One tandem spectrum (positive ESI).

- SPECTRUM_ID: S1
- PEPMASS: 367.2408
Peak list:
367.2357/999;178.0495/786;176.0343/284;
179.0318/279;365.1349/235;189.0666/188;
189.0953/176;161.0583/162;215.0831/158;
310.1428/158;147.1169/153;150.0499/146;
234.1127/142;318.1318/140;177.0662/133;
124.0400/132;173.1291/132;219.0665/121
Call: By mass alone: 147.1169 C11H15+, 124.0400 C6H6NO2+. Eluted at 6.7 min.

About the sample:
Species: Stachybotrys
MS platform: Xevo G2 Q-Tof
Study design: Saprobic Stachybotrys fungi isolated from semi-arid regions of Brazil were cultured with different additives, likely to induce spirolactam/spirolactone metabolites. Each treatment has a matching blank (medium) sample.
Study: Stachybotrys at
Tags: spirolactans
